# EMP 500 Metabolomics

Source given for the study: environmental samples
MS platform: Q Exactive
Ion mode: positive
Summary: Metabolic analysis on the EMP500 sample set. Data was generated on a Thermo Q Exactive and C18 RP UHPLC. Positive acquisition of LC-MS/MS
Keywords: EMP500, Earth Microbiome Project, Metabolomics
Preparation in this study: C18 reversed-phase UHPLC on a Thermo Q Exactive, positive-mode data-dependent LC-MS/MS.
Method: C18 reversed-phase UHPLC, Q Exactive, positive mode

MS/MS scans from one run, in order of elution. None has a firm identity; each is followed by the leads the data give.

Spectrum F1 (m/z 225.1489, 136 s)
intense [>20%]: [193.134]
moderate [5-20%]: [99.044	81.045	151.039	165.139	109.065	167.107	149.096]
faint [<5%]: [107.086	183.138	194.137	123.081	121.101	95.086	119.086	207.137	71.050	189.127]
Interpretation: Ion C13H21O3+, likely [M+H]+ of C13H20O3; structure open.

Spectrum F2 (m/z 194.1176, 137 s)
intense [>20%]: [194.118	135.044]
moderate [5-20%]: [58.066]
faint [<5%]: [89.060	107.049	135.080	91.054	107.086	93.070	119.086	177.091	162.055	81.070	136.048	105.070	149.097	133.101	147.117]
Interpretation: Ion C11H16NO2+, likely [M]+ of C11H16NO2; structure open.
Peaks: m/z 194.118 precursor | m/z 135.080 C9H11O+ | m/z 135.044 C8H7O2+ | m/z 107.086 C8H11+ | m/z 107.049 C7H7O+ | m/z 91.054 C7H7+ | m/z 58.066 C3H8N+
Ranked candidates for C11H16NO2 [M]+: (4-carboxyphenyl)methyl-trimethylazanium, C[N+](C)(C)Cc1ccc(C(=O)O)cc1: 0.57 | (3-carboxyphenyl)methyl-trimethylazanium, C[N+](C)(C)Cc1cccc(C(=O)O)c1: 0.06 | not listed: 0.37

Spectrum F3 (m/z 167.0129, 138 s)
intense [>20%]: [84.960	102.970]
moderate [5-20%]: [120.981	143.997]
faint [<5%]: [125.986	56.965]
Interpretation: Reads as inorganic or metal-containing ion.
